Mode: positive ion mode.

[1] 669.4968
(59.0635,1)
(279.1079,1)
(446.4277,1)
(486.4279,11)
(610.4203,27) C32H62NNaO6P+
(669.4919,100) C35H71N2NaO6P+ precursor
Tentatively the lipid SM 30:1;O2 (C35H71N2O6P, [M+Na]+). Confidence 0.52. tR 4.3 min.

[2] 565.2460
(215.1417,2) C15H19O+
(223.0514,12) C11H12O3P+
(271.2043,3) C19H27O+
(279.1138,8)
(335.1773,5)
(397.0568,3)
(453.1225,14) C21H27O7P2+
(509.1846,59) C25H35O7P2+
(565.2485,100) C29H43O7P2+ precursor
Best ion formula, uncertain: C29H43O7P2+. Confidence 0.58. tR 4.7 min.

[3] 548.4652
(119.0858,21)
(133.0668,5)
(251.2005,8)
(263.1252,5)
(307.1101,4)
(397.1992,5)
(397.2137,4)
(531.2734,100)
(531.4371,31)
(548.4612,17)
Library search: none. Formula: undetermined. Losses from the precursor: NH3 to 531.4371. Small ions: 119.0858 C9H11+. tR 3.6 min.

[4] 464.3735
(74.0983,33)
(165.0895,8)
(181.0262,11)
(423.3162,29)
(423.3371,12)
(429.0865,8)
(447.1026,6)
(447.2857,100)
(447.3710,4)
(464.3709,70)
Best ion formula, uncertain: C28H50NO4+. A better scan would help confirm this. Some main peaks are unassigned, so the spectrum may be mixed. tR 3.7 min.

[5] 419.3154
(57.0723,11)
(71.0847,12) C5H11+
(71.0923,2)
(127.1483,14) C9H19+
(149.0228,42) C8H5O3+
(167.0333,10) C8H7O4+
(275.1603,16)
(293.1730,6) C17H25O4+
(293.1823,5)
(419.3132,100) C26H43O4+ precursor
Tentatively Diisononyl phthalate, CC(C)CCCCCCOC(=O)c1ccccc1C(=O)OCCCCCCC(C)C or a related isomer (C26H42O4, [M+H]+). Class: Benzene and substituted derivatives. Confidence 0.64. tR 4.3 min.
Possible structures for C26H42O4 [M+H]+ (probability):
  0.64 Diisononyl phthalate, CC(C)CCCCCCOC(=O)c1ccccc1C(=O)OCCCCCCC(C)C
  0.08 Bis(3,5,5-trimethylhexyl) phthalate, CC(CCOC(=O)c1ccccc1C(=O)OCCC(C)CC(C)(C)C)CC(C)(C)C
  0.28 something else

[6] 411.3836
(67.0560,6)
(81.0660,4)
(95.0884,3)
(109.1018,43) C8H13+
(127.1137,13)
(132.1426,4)
(150.0251,4)
(393.3651,4)
(393.3802,21)
(411.3809,100) C26H51O3+ precursor
Best ion formula, uncertain: C26H51O3+. Another ion of the same compound would help confirm this. Confidence 0.89. tR 4.6 min.

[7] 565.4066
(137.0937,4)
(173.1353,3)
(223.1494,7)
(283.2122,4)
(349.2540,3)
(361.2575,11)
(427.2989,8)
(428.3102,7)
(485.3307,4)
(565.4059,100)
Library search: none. Formula: undetermined. tR 4.4 min.

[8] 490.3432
(249.0704,6)
(305.1311,13) C17H22O3P+
(361.1941,50) C21H30O3P+
(361.2238,3)
(417.2538,36) C25H38O3P+
(473.3152,100) C29H46O3P+
Best ion formula, uncertain: C29H49NO3P+. Confidence 0.64. tR 4.7 min.
Possible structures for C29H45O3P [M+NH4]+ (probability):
  0.30 bis(2,4-ditert-butylphenyl) methyl phosphite, COP(Oc1ccc(C(C)(C)C)cc1C(C)(C)C)Oc1ccc(C(C)(C)C)cc1C(C)(C)C
  0.11 CC(C)(C)c1ccc(OP(C)(=O)Oc2ccc(C(C)(C)C)cc2C(C)(C)C)c(C(C)(C)C)c1
  0.59 something else

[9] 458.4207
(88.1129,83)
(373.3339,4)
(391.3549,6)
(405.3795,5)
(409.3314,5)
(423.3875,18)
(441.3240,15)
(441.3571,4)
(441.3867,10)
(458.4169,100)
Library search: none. Formula candidates: C27H56NO4+ (score 0.30, explains 34%). Small ions: 88.1129 C5H14N+. tR 4.2 min.

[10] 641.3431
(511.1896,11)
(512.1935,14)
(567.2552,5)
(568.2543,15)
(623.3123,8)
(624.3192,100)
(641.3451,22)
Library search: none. Formula candidates: C35H49N2O9+ (score 0.15, explains 87%); C26H54N2NaO14+ (score 0.11, explains 90%). Losses from the precursor: NH3 to 624.3192. tR 4.7 min.

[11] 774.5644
(184.0719,19) C9H12O4+•
(756.5526,100) C42H79NO8P+
(774.5618,81) C42H81NO9P+ precursor
Probably PC 34:2;O, C42H80NO9P, as [M+H]+. Confidence 0.75. tR 4.4 min.

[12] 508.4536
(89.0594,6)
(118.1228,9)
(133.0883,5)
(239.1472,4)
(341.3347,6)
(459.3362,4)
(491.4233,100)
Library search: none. Formula candidates: C35H58NO+ (score 0.30, explains 51%). Small ions: 118.1228 C6H16NO+, 89.0594 C4H9O2+. tR 4.6 min.

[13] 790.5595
(184.0716,13)
(650.4415,1) C33H65NO9P+
(690.4755,1)
(772.5466,13) C42H79NO9P+
(790.5576,100) C42H81NO10P+ precursor
Best ion formula, uncertain: C42H81NO10P+. Class: Glycerophospholipids. Confidence 0.90. tR 3.6 min.

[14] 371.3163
(59.0629,22)
(101.0620,12)
(111.0424,18)
(129.0538,60) C6H9O3+
(147.0657,25) C6H11O4+
(241.1776,18)
(259.1910,19) C14H27O4+
(268.9847,5)
(354.3436,23)
(371.3158,100) C22H43O4+ precursor
Tentatively Di(2-ethylhexyl) adipate, CCCCC(CC)COC(=O)CCCCC(=O)OCC(CC)CCCC (C22H42O4, [M+H]+). Class: Fatty Acyls. A better scan would help confirm this. Confidence 0.64. tR 3.6 min.
Possible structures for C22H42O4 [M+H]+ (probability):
  0.64 Di(2-ethylhexyl) adipate, CCCCC(CC)COC(=O)CCCCC(=O)OCC(CC)CCCC
  0.04 Dioctyl adipate, CCCCCCCCOC(=O)CCCCC(=O)OCCCCCCCC
  0.32 something else

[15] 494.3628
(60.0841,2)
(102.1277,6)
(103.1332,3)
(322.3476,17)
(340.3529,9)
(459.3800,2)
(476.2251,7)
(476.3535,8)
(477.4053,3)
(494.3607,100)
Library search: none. Formula: undetermined. Losses from the precursor: H2O to 476.3535. Small ions: 102.1277 C6H16N+. tR 3.9 min.

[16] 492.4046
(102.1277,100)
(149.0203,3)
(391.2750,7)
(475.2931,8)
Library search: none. Formula candidates: C30H54NO4+ (score 0.54, explains 47%). If right, neutral C30H53NO4, [M+H]+. Small ions: 102.1277 C6H16N+. tR 3.5 min.

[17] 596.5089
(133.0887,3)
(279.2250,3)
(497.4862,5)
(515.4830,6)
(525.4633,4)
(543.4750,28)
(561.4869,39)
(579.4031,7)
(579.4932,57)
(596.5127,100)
Best ion formula, uncertain: C32H70NO8+. The call may need more than this one scan. tR 4.4 min.

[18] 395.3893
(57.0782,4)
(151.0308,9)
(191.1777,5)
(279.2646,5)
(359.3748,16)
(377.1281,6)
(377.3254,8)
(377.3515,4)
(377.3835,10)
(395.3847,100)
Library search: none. Formula: undetermined. tR 3.8 min.

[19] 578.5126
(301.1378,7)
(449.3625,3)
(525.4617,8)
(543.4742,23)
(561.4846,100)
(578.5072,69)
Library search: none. Formula: undetermined. Losses from the precursor: NH3 to 561.4846, H2O + NH3 to 543.4742. tR 4.5 min.

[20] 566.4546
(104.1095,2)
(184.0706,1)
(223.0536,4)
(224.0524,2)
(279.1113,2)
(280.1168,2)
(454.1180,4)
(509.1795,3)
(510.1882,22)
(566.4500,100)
Best ion formula, uncertain: C30H65NO6P+. tR 4.7 min.

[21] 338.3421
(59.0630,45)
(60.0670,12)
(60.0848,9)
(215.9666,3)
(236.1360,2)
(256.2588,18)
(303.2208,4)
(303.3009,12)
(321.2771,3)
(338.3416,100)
Best ion formula, uncertain: C22H44NO+. A better scan would help confirm this. tR 3.8 min.

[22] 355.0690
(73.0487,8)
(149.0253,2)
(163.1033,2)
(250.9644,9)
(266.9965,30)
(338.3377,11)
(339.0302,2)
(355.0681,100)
Likely siloxane background ion. Confidence 0.95. tR 3.9 min.

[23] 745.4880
(163.1110,3) C11H15O+
(219.1741,75) C15H23O+
(672.3987,3)
(728.4643,14) C44H62N3O6+
(745.4897,100) C44H65N4O6+ precursor
Tentatively CC(C)(C)c1cc(Cn2c(=O)n(Cc3cc(C(C)(C)C)c(O)c(C(C)(C)C)c3)c(=O)n(Cc3cc(C(C)(C)C)c(O)c(C(C)(C)C)c3)c2=O)ccc1O (C44H61N3O6, [M+NH4]+). Class: Benzene and substituted derivatives. Confidence 0.67. tR 4.3 min.
Possible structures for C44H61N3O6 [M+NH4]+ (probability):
  0.67 CC(C)(C)c1cc(Cn2c(=O)n(Cc3cc(C(C)(C)C)c(O)c(C(C)(C)C)c3)c(=O)n(Cc3cc(C(C)(C)C)c(O)c(C(C)(C)C)c3)c2=O)ccc1O
  0.33 something else

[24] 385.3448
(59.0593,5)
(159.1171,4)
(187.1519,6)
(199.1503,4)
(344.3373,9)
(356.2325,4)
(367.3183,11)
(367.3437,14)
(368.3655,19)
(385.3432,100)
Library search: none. Formula: undetermined. Small ions: 159.1171 C12H15+, 59.0593 C2H7N2+. tR 4.5 min.

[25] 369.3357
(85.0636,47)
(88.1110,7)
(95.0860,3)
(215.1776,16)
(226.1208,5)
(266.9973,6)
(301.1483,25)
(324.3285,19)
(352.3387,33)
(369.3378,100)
Best ion formula, uncertain: C23H45O3+. tR 4.0 min.

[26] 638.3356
(223.0514,3)
(279.1146,3)
(335.1771,5)
(453.1238,7) C21H27O7P2+
(509.1848,25) C25H35O7P2+
(565.2473,20) C29H43O7P2+
(621.3094,100) C33H51O7P2+
(638.3355,22) C33H54NO7P2+ precursor
Best ion formula, uncertain: C33H54NO7P2+. Confidence 0.59. tR 4.6 min.
Possible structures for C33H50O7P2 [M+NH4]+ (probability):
  0.39 CC(C)(C)c1ccc(OP2OCC3(CO2)COP(=O)(Oc2ccc(C(C)(C)C)cc2C(C)(C)C)OC3)c(C(C)(C)C)c1
  0.61 something else

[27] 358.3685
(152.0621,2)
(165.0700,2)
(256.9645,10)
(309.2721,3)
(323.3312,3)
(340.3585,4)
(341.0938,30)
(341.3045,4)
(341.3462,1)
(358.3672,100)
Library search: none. Formula: undetermined. Losses from the precursor: H2O to 340.3585, H2O + NH3 to 323.3312. tR 3.6 min.

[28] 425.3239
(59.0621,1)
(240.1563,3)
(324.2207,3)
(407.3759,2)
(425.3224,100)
The ion is C23H46NaO5+. Another ion of the same compound would help confirm this. tR 3.5 min.

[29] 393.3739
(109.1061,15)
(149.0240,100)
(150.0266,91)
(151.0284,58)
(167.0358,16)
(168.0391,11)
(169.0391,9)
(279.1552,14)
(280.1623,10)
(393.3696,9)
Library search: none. Formula: undetermined. Small ions: 168.0391 C6H6N3O3+. tR 4.6 min.

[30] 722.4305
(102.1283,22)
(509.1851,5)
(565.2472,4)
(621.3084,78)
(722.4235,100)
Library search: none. Formula candidates: C35H64NO14+ (score 0.21, explains 95%). Small ions: 102.1283 C6H16N+. tR 4.7 min.

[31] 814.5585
(184.0719,11) C9H12O4+•
(778.5339,2) C44H77NO8P+
(796.5488,15) C44H79NO9P+
(814.5580,100) C44H81NO10P+ precursor
Best ion formula, uncertain: C44H81NO10P+. Class: Glycerophospholipids. Confidence 0.83. tR 3.8 min.

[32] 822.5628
(184.0724,17) C5H15NO4P+
(804.5531,85) C46H79NO8P+
(822.5638,100) C46H81NO9P+ precursor
Probably PC 38:6;O, C46H80NO9P, as [M+H]+. Confidence 0.83. tR 4.4 min.

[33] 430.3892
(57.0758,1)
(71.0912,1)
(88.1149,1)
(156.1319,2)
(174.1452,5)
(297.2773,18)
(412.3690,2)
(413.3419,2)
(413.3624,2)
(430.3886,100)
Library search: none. Formula candidates: C25H52NO4+ (score 0.45, explains 34%). Losses from the precursor: NH3 to 413.3624. tR 4.0 min.

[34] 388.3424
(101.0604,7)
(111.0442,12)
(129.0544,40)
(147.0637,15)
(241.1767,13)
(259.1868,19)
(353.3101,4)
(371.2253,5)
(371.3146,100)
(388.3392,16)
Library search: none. Formula candidates: C22H46NO4+ (score 0.87, explains 49%). Assuming C22H46NO4+: fragment formulas: 371.3146 C22H43O4+, 129.0544 C6H9O3+, 111.0442 C6H7O2+, 101.0604 C5H9O2+. Losses from the precursor: NH3 to 371.3146. tR 3.7 min.

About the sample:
Method: positive mode QTOF
Run type: pooled QC
Study: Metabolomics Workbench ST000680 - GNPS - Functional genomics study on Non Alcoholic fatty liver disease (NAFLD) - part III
Tags: Metabolomics Workbench, ST000680, MS analysis
